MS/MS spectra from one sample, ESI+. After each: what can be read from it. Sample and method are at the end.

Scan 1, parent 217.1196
strong (>30%): 134.0712 [C7H8N3+ (loss of C3H5N3)] 175.0979 [C9H11N4+ (loss of CH2N2)] 176.0923 [C8H10N5+ (loss of C2H3N)] 217.1206 [precursor]
medium (5-30%): 56.0498 [C3H6N+] 60.0561 81.0447 [C4H5N2+] 82.0526 93.0448 [C5H5N2+] 95.0603 [C5H7N2+] 107.0597 [C6H7N2+] 108.0555 [C5H6N3+] 110.0709 [C5H8N3+] 122.0707 [C6H8N3+ (loss of C4H5N3)] 135.0656 135.0746 136.0738 136.0864 [C7H10N3+ (loss of C3H3N3)] 148.0861 [C8H10N3+ (loss of C2H3N3)] 149.0816 [C7H9N4+ (loss of C3H4N2)] 158.0702 163.0966 176.1046 177.0994 188.0910 189.1133 190.1086 [C9H12N5+ (loss of HCN)] 200.0912
Annotation: Best ion formula, uncertain: C10H13N6+. It comes off at 13.4 min.

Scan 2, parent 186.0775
strong (>30%): 107.0605 147.0665 [C7H7N4+ (loss of C2HN)] 147.0790 148.0869
medium (5-30%): 65.0264 [C4H3N+•] 66.0341 [C4H4N+] 81.0449 [C4H5N2+] 93.0448 [C5H5N2+ (loss of C4H3N3)] 105.0447 [C6H5N2+ (loss of C3H3N3)] 106.0402 [C5H4N3+ (loss of C4H4N2)] 106.0526 [C6H6N2+•] 120.0558 [C6H6N3+ (loss of C3H2N2)] 122.0715 134.0710 139.0500 146.0711 [C8H8N3+ (loss of CN2)] 148.0741 161.0822 165.0771 173.0825
weak (<5%): 67.0294 79.0293 [C4H3N2+] 95.0603 108.0556 119.0604 [C7H7N2+ (loss of C2HN3)] 120.0685 121.0633 146.0591
Annotation: Likely formula C9H7N5 ([M+H]+, ion C9H8N5+). This scan alone may not settle the call. It comes off at 13.6 min.
Ranked candidates for C9H7N5 [M+H]+: 21% CC1=NC2=CC=CC3=NC=NC(=N1)N23 | 79% other

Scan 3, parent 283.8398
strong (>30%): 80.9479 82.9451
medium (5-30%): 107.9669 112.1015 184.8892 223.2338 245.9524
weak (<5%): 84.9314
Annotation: Likely inorganic or metal-containing ion. It comes off at 14.0 min.

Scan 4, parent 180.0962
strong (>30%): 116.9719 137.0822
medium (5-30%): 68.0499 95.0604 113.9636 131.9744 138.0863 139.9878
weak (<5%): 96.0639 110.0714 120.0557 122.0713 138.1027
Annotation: Likely formula C8H10N4O ([M+H]+, ion C8H11N4O+). What was isolated is the M+1 isotope of that ion. It comes off at 13.2 min.

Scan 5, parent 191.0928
strong (>30%): 149.0823 [C7H9N4+ (loss of C2H2O)]
medium (5-30%): 80.0497 [C5H6N+] 108.0559 [C5H6N3+ (loss of C4H5NO)] 124.0867 [C6H10N3+ (loss of C3HNO)] 148.0869 [C8H10N3+ (loss of HNCO)] 149.0232 150.9358 167.9510 168.9462 173.0818 [C9H9N4+ (loss of H2O)] 191.0926 [precursor]
weak (<5%): 56.0499 67.0295 [C3H3N2+] 110.0716 122.0718 [C6H8N3+ (loss of C3H3NO)] 132.0552 [C7H6N3+ (loss of C2H5NO)] 135.1163 149.9409 150.0266 150.0666 150.0893 163.0980 [C8H11N4+ (loss of CO)]
Annotation: Likely formula C9H10N4O ([M+H]+, ion C9H11N4O+). It comes off at 10.7 min.

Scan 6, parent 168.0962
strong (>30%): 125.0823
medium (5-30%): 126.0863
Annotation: Likely formula C7H10N4O ([M+H]+, ion C7H11N4O+). Likely class: Organonitrogen compounds. What was isolated is the M+1 isotope of that ion. It comes off at 11.3 min.

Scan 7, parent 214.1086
strong (>30%): 132.0559 [C7H6N3+ (loss of C4H6N2)] 149.9407 173.0823 [C9H9N4+ (loss of C2H3N)] 174.0902 [C9H10N4+•] 214.1094 [precursor]
medium (5-30%): 81.0451 [C4H5N2+] 91.0292 [C5H3N2+] 131.9302 133.0632 [C7H7N3+•] 134.0717 [C7H8N3+ (loss of C4H4N2)] 145.0507 [C7H5N4+ (loss of C4H7N)] 146.0711 [C8H8N3+ (loss of C3H4N2)] 147.0671 [C7H7N4+ (loss of C4H5N)] 147.0789 159.0676 161.0829 [C8H9N4+ (loss of C3H3N)] 167.9508 171.0668 [C9H7N4+ (loss of C2H5N)] 172.0620 [C8H6N5+ (loss of C3H6)] 172.9567 174.0770 [C8H8N5+ (loss of C3H4)] 186.0774 [C9H8N5+ (loss of C2H4)] 187.0976 [C10H11N4+ (loss of HCN)] 198.0488
weak (<5%): 56.0501 [C3H6N+] 90.9034 106.0403 [C5H4N3+] 121.0644
Annotation: The ion is C11H12N5+. This scan alone may not settle the call. It comes off at 11.3 min.

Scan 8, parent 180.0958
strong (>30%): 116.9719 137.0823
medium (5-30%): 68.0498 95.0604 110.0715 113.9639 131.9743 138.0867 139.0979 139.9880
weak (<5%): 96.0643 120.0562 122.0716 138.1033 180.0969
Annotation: Best ion formula, uncertain: C8H11N4O+. What was isolated is the M+1 isotope of that ion. It comes off at 12.2 min.

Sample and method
Acquired on: Q Exactive
This injection: run type: blank
Dataset: Cheese culture extracts 20190516
Repository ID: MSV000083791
